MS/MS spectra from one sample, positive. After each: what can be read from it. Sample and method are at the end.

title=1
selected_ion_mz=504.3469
104.1067 | 18.6 [C5H14NO+]
105.1104 | 4.7
124.0736 | 5.5 [C5H11NNaO+]
146.9813 | 19.0 [C2H5NaO4P+]
169.0465 | 3.9
184.0757 | 5.0
193.0507 | 6.4
204.0011 | 3.9
212.0563 | 4.2
232.9827 | 4.2
261.0627 | 3.9
262.0701 | 4.2
277.1691 | 4.9
278.1838 | 4.5
328.1068 | 4.2
365.2252 | 4.0
369.1990 | 4.0
385.1841 | 4.7
402.2500 | 4.6
425.1463 | 7.4
443.1375 | 4.0
445.2663 | 100.0 [C21H43NaO6P+ (loss of C3H9N)]
446.2719 | 21.5
447.0632 | 4.8
478.2866 | 4.5
479.2707 | 4.0
502.3201 | 5.8
504.3447 | 4.2 [C24H52NNaO6P+ precursor]
Result: Tentatively the lipid LPC O-16:0 (C24H52NO6P, [M+Na]+). A better scan would help confirm this. Eluted at 6.4 min.

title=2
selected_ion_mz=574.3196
93.0693 | 12.7 [C7H9+]
104.1030 | 9.6
105.0697 | 10.4 [C8H9+]
119.0885 | 8.3
121.1015 | 9.1 [C9H13+]
131.0889 | 9.7
155.0085 | 8.1 [C3H8O5P+]
157.1003 | 8.6 [C12H13+]
163.1073 | 9.7
177.1740 | 12.4
181.0867 | 8.3 [C10H13O3+]
184.0733 | 100.0 [C5H15NO4P+]
185.0746 | 10.7
253.9732 | 8.3
255.0876 | 8.6 [C12H15O6+]
307.1461 | 9.6
337.6563 | 9.7
355.8880 | 8.3
366.2988 | 8.7 [C22H40NO3+]
379.1541 | 9.6 [C16H28O8P+ (loss of C12H21NO)]
389.3055 | 51.3 [C25H41O3+ (loss of C3H8NO6P)]
390.3017 | 21.4 [C24H40NO3+ (loss of C4H9O6P)]
425.2164 | 9.4
437.3962 | 13.7
452.0384 | 8.4
487.1718 | 9.4
510.8475 | 10.7
512.2789 | 9.1 [C26H43NO7P+ (loss of C2H6O2)]
Result: Tentatively the lipid LPS 22:4 (C28H48NO9P, [M+H]+). A better scan would help confirm this. Eluted at 6.4 min.

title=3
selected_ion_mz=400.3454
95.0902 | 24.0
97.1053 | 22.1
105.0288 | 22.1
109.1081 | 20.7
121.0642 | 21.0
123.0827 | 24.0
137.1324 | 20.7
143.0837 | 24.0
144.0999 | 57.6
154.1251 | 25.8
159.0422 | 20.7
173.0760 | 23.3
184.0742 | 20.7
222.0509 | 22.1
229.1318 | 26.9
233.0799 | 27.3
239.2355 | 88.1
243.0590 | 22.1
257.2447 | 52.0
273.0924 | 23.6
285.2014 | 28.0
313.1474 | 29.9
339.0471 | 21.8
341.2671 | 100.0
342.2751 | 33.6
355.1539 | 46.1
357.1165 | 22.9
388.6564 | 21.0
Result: Tentative composition C23H46NO4+. Some main peaks are unassigned, so the spectrum may be mixed. Eluted at 6.5 min.

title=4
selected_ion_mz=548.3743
125.0001 | 7.0 [C2H6O4P+]
133.9732 | 6.1
143.0885 | 6.3
165.0932 | 6.5
184.0715 | 100.0 [C5H15NO4P+]
185.0777 | 9.3
251.1235 | 7.4
258.1092 | 6.7 [C8H21NO6P+]
274.9141 | 6.1
292.1260 | 6.5
297.0721 | 6.7
298.9307 | 6.3
301.2232 | 7.5
309.2408 | 6.5 [C19H33O3+]
337.0493 | 6.5
343.2559 | 7.6
347.2125 | 11.8
379.0183 | 6.1
405.2532 | 6.6
432.1094 | 6.0
444.3113 | 6.6
446.3272 | 9.3 [C27H44NO4+ (loss of CH11O3P)]
449.2920 | 7.0
459.3087 | 10.9
501.3603 | 6.6
526.1545 | 6.2
530.3444 | 7.5
531.3577 | 6.0
Result: Tentatively the lipid LPC 20:2 (C28H54NO7P, [M+H]+). A better scan would help confirm this. Eluted at 6.5 min.

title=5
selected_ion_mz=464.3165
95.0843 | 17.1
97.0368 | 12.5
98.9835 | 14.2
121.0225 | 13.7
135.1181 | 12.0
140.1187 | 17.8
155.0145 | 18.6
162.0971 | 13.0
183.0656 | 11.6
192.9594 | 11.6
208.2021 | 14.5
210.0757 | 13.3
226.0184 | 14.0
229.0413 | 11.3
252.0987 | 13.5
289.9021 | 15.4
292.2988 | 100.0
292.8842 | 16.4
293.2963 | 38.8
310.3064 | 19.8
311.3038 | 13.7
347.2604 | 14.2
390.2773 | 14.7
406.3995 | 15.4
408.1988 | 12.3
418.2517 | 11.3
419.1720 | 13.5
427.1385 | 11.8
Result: The ion is C23H47NO6P+. A better scan would help confirm this. Eluted at 6.5 min.

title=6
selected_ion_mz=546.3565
104.1075 | 16.5 [C5H14NO+]
105.1065 | 7.9
123.1203 | 7.3
146.9787 | 5.7
149.1336 | 6.0 [C11H17+]
168.0626 | 6.0 [C6H11NNaO3+]
184.1202 | 6.8
185.0747 | 6.4
189.9896 | 12.4
291.1679 | 8.0 [C12H29NaO4P+]
293.1851 | 6.7
295.9826 | 8.1
302.2329 | 6.6 [C16H32NO4+]
320.1603 | 6.2
341.3074 | 13.9
342.3100 | 11.3
381.2886 | 8.7
444.2436 | 5.8 [C20H40NNaO6P+ (loss of C6H14O)]
449.8621 | 7.6
461.2598 | 19.4 [C21H43NaO7P+ (loss of C5H11N)]
462.2598 | 7.0 [C20H42NNaO7P+ (loss of C6H12)]
462.2921 | 6.4 [C21H46NNaO6P+ (loss of C5H8O)]
487.2810 | 100.0 [C23H45NaO7P+ (loss of C3H9N)]
488.2849 | 12.5
490.2692 | 6.8
491.1950 | 5.9
543.3572 | 6.4
546.3589 | 8.1 [C26H54NNaO7P+ precursor]
Result: Tentatively the lipid LPC 18:0 (C26H54NO7P, [M+Na]+). Eluted at 6.8 min.

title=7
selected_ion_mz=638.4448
125.0002 | 7.7 [C2H6O4P+]
132.0981 | 8.9
158.9608 | 6.5
181.0896 | 6.5
184.0736 | 100.0
185.0784 | 7.1
219.0927 | 6.9
250.9600 | 6.1
254.1480 | 5.7
289.1545 | 5.0 [C14H26O4P+]
293.1786 | 5.7
351.1662 | 5.5
357.1812 | 5.6
363.2039 | 5.9
364.2112 | 7.6
374.2299 | 7.0 [C15H37NO7P+]
397.2493 | 7.0
447.2030 | 6.9
482.3481 | 6.7
502.2975 | 6.0
504.6016 | 6.5
525.1061 | 5.7
547.3778 | 5.6 [C29H56O7P+ (loss of C3H9NO2)]
591.2746 | 5.9
594.2253 | 5.7
598.4388 | 6.6
635.1909 | 5.6
638.4432 | 16.3 [C32H65NO9P+ precursor]
Result: Tentatively the lipid PS O-26:0 (C32H64NO9P, [M+H]+). A better scan would help confirm this. Eluted at 6.9 min.

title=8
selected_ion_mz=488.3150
104.1010 | 2.5
120.9675 | 3.3
136.9310 | 3.7
145.9955 | 8.6
159.9836 | 2.6
162.9677 | 2.5
176.9922 | 60.4 [C3H7NaO5P+]
177.9991 | 3.3
192.9600 | 2.4
195.0019 | 11.8 [C3H9NaO6P+]
241.8942 | 2.6
246.9908 | 2.5
294.3182 | 9.3 [C20H40N+ (loss of C3H8NaO6P)]
295.3175 | 3.4
312.3302 | 4.0
327.0268 | 2.4
337.4117 | 3.1
364.9766 | 4.0
365.2971 | 2.9
366.3057 | 3.1
427.2592 | 6.3 [C21H41NaO5P+ (loss of C2H7NO)]
428.2635 | 3.9
445.2688 | 100.0 [C21H43NaO6P+ (loss of C2H5N)]
446.2739 | 17.2
447.2749 | 3.4
461.2340 | 3.5
462.2316 | 3.7
479.2458 | 3.0
Result: Tentatively the lipid LPE O-18:1 (C23H48NO6P, [M+Na]+). A better scan would help confirm this. Eluted at 6.9 min.

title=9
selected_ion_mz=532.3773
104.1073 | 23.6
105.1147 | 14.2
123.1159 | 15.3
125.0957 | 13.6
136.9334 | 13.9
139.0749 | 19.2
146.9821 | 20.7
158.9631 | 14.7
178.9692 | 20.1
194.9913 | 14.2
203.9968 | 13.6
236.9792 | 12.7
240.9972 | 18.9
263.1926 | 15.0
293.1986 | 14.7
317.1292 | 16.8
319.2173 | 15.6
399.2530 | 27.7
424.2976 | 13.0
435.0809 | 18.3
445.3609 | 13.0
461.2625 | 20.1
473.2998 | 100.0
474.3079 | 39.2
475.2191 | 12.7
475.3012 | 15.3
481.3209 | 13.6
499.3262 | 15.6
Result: The ion is C26H56NNaO6P+. A better scan would help confirm this. Eluted at 7.0 min.

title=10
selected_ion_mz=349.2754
105.0656 | 6.0
109.0712 | 5.0
110.0706 | 5.5
119.0853 | 4.6 [C9H11+]
121.1015 | 5.3 [C9H13+]
123.0796 | 22.2 [C8H11O+]
123.1159 | 4.7 [C9H15+]
124.0824 | 5.4
133.0975 | 5.4
135.0848 | 5.7
135.1206 | 5.6
142.0786 | 5.0
148.1223 | 5.3
150.1389 | 6.0
159.1187 | 4.8
161.1327 | 5.4 [C12H17+ (loss of C10H20O3)]
163.1454 | 4.4
167.1427 | 5.1 [C11H19O+ (loss of C11H18O2)]
179.1425 | 100.0 [C12H19O+ (loss of C10H18O2)]
180.1447 | 29.1
191.1091 | 4.5
194.1585 | 4.7
213.0575 | 4.7
273.0366 | 5.1
283.1531 | 4.4
301.1267 | 4.5
331.2665 | 12.0 [C22H35O2+ (loss of H2O)]
332.2621 | 4.5
Result: Tentative composition C22H37O3+. Eluted at 7.0 min.
Structure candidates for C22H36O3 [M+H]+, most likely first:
  12,15-Epoxy-13,14-dimethyleicosa-10,12,14-trienoic acid, CCCCCc1oc(C=CCCCCCCCCC(=O)O)c(C)c1C (0.14)
  CCCC=Cc1oc(CCCCCCCCCCC(=O)O)c(C)c1C (0.05)
  C=C(C)CC=CC1OC(C)(CC(=C)C(C)CC=CC(O)CO)CC1C (in silico) (0.03)
  other (0.78)

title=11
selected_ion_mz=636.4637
104.1030 | 5.6
184.0732 | 100.0 [C5H15NO4P+]
185.0757 | 14.5
186.0804 | 5.3
196.0683 | 5.2
198.9799 | 6.1 [C7H4O5P+]
241.0899 | 6.3
260.0959 | 6.2
262.9279 | 6.5
285.1007 | 6.5
289.1541 | 5.1 [C14H26O4P+]
334.1802 | 6.6
337.1445 | 4.6
337.1956 | 4.6
361.1975 | 4.9 [C14H34O8P+]
362.8902 | 4.8
369.2049 | 4.7 [C16H34O7P+]
399.2422 | 5.4
433.1776 | 6.1
465.1687 | 6.1
469.1173 | 6.5
472.2476 | 5.4
480.9630 | 5.3
513.8836 | 7.0
530.2209 | 4.6
548.2248 | 5.5
552.1833 | 5.2
636.4545 | 12.6 [C33H67NO8P+ precursor]
Result: Likely formula C33H66NO8P ([M+H]+, ion C33H67NO8P+). Eluted at 7.0 min.

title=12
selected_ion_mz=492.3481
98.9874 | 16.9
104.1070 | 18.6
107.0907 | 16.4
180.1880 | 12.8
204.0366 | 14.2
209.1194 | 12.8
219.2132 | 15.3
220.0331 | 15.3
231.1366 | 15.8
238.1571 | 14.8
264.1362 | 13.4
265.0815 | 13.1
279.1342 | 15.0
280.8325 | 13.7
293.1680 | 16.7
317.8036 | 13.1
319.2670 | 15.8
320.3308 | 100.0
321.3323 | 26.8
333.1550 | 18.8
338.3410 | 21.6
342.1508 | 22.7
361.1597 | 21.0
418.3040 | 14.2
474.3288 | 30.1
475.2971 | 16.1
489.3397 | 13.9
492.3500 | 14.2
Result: Tentative composition C25H51NO6P+. A better scan would help confirm this. Eluted at 7.0 min.

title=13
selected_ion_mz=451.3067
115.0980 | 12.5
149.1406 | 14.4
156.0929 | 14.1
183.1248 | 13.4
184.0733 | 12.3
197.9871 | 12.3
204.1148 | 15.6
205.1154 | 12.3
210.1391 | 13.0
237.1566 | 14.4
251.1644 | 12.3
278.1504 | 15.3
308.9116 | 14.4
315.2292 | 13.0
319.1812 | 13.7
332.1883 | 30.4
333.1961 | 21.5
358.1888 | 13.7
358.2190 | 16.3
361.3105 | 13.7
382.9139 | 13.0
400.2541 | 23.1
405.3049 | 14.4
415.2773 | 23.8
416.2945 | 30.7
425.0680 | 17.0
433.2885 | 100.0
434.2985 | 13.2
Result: Tentative composition C24H44NaO6+. A better scan would help confirm this. Eluted at 7.1 min.

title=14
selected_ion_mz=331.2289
95.0536 | 15.6
96.0887 | 14.2
105.0683 | 100.0 [C8H9+]
107.0481 | 41.4 [C7H7O+]
107.0857 | 21.3 [C8H11+]
109.0621 | 16.0
109.1033 | 14.9
117.0689 | 58.1 [C9H9+]
119.0847 | 32.0 [C9H11+]
128.0663 | 22.9
129.0677 | 24.5
131.0828 | 30.0
133.0635 | 17.6 [C9H9O+ (loss of C12H22O2)]
133.1006 | 21.3 [C10H13+ (loss of C11H18O3)]
137.0599 | 15.3 [C8H9O2+ (loss of C13H22O)]
141.0702 | 13.5 [C11H9+ (loss of C10H22O3)]
145.0648 | 13.5 [C10H9O+ (loss of C11H22O2)]
145.1001 | 20.4 [C11H13+ (loss of C10H18O3)]
147.0778 | 22.4
157.1022 | 13.3 [C12H13+ (loss of C9H18O3)]
161.0950 | 23.6 [C11H13O+ (loss of C10H18O2)]
165.0689 | 15.1 [C13H9+ (loss of C8H22O3)]
171.1159 | 28.6 [C13H15+ (loss of C8H16O3)]
172.0909 | 15.3
173.1315 | 16.2 [C13H17+ (loss of C8H14O3)]
175.1405 | 15.6
181.0657 | 16.0 [C13H9O+ (loss of C8H22O2)]
189.0901 | 13.5 [C12H13O2+ (loss of C9H18O)]
Result: Tentative composition C21H31O3+. Eluted at 7.3 min.
Structure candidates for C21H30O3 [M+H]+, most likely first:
  Bezisterim, C#CC1(O)CCC2C3C(O)C=C4CC(O)CCC4(C)C3CCC21C (0.10)
  Diendiol, CC12CC(O)C3C(CCC4=CC(=O)CCC43C)C1CCC2=CCO (0.03)
  other (0.87)

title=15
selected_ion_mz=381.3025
93.0733 | 39.1
105.0693 | 29.2 [C8H9+]
107.0865 | 35.2 [C8H11+]
123.0819 | 48.7 [C8H11O+]
133.1043 | 33.7
135.0762 | 32.3
135.1172 | 39.4 [C10H15+]
147.1211 | 23.0
151.1138 | 31.1
151.1481 | 29.5 [C11H19+]
153.1228 | 40.0
161.1328 | 31.9 [C12H17+]
163.1509 | 22.4
165.1282 | 26.9 [C11H17O+]
173.1394 | 27.8
179.1443 | 100.0 [C12H19O+]
181.1231 | 26.9 [C11H17O2+]
183.1390 | 27.2 [C11H19O2+ (loss of C12H22O2)]
191.1407 | 38.2
207.1750 | 26.0 [C14H23O+ (loss of C9H18O3)]
293.2095 | 41.5 [C18H29O3+ (loss of C5H12O)]
293.2835 | 59.4 [C20H37O+ (loss of C3H4O3)]
294.2123 | 30.4
303.2635 | 34.3
307.2292 | 22.4 [C19H31O3+ (loss of C4H10O)]
321.2797 | 26.3 [C21H37O2+ (loss of C2H4O2)]
331.2659 | 32.5 [C22H35O2+ (loss of CH6O2)]
349.2726 | 40.6 [C22H37O3+ (loss of CH4O)]
Result: Tentative composition C23H41O4+. A better scan would help confirm this. Eluted at 7.3 min.

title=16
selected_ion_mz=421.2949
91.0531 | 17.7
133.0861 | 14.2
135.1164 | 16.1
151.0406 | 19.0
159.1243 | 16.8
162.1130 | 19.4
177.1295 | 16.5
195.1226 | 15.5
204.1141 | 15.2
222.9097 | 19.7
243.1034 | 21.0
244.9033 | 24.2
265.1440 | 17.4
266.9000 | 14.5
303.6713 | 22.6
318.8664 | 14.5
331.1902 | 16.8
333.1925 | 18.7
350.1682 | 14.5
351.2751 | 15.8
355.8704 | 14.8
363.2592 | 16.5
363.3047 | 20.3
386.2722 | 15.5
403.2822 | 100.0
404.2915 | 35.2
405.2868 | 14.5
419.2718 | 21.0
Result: Tentative composition C25H41O5+. A better scan would help confirm this. Some main peaks are unassigned, so the spectrum may be mixed. Eluted at 7.3 min.

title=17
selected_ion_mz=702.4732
121.1063 | 10.3
124.9982 | 10.5 [C2H6O4P+]
152.0254 | 13.4
158.9561 | 10.9
184.0728 | 100.0 [C5H15NO4P+]
185.0767 | 15.6
186.0811 | 20.6
243.8891 | 8.3
297.1350 | 12.3 [C15H21O6+]
335.1935 | 8.7
339.2280 | 8.3
353.2069 | 8.9
369.1775 | 11.3
377.1584 | 9.7
379.2135 | 10.5 [C21H31O6+]
399.2159 | 9.5 [C17H36O8P+]
403.2900 | 10.3
404.2738 | 9.7
424.2293 | 11.3
449.2937 | 8.1 [C26H41O6+]
478.8719 | 10.5
484.3617 | 8.1 [C27H50NO6+]
485.7775 | 8.3
520.4159 | 8.1
567.7871 | 9.7
629.7488 | 8.3
637.3779 | 9.5
702.4712 | 13.4 [C37H69NO9P+ precursor]
Result: Tentative composition C37H69NO9P+. Eluted at 7.4 min.

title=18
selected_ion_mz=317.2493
99.0802 | 14.7 [C6H11O+]
101.0596 | 16.1 [C5H9O2+]
105.0697 | 100.0 [C8H9+]
106.0739 | 25.3
117.0698 | 58.8 [C9H9+]
119.0856 | 39.1 [C9H11+ (loss of C12H22O2)]
120.0593 | 14.0
129.0685 | 49.2 [C10H9+ (loss of C11H24O2)]
131.0838 | 69.4 [C10H11+ (loss of C11H22O2)]
133.1015 | 47.8 [C10H13+ (loss of C11H20O2)]
135.0815 | 14.5 [C9H11O+ (loss of C12H22O)]
145.1021 | 76.6 [C11H13+ (loss of C10H20O2)]
146.1060 | 23.4
155.0862 | 33.1 [C12H11+ (loss of C9H22O2)]
157.1027 | 26.4 [C12H13+ (loss of C9H20O2)]
159.1205 | 19.5
161.1033 | 14.3
161.1355 | 27.1
170.1124 | 15.4
171.1155 | 17.5 [C13H15+ (loss of C8H18O2)]
173.1376 | 14.7
187.1138 | 25.0 [C13H15O+ (loss of C8H18O)]
187.1469 | 14.5 [C14H19+ (loss of C7H14O2)]
215.1049 | 19.1
215.1487 | 15.9
219.2018 | 14.7
229.1022 | 17.9
315.1737 | 16.3
Result: Tentative composition C21H33O2+. Eluted at 7.4 min.
Structure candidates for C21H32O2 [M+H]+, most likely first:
  Norboletone, CCC1(O)CCC2C3CCC4=CC(=O)CCC4C3CCC21CC (0.25)
  other (0.75)

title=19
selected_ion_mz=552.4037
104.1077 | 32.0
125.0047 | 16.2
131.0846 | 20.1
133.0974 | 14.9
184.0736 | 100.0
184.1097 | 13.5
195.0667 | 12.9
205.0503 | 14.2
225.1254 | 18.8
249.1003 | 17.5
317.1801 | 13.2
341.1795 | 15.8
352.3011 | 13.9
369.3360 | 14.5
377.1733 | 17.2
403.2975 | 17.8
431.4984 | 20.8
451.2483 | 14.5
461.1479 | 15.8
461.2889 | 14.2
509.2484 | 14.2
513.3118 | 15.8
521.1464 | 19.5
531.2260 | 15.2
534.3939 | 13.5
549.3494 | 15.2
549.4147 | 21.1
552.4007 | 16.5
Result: Tentative composition C28H59NO7P+. Eluted at 7.5 min.

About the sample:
Sample origin: Acropora yongei
Acquired on: maXis
Method: C18 UPLC, positive ESI, maXis Q-TOF
Extract: 70% methanol
Material: coral tissue extract
Study: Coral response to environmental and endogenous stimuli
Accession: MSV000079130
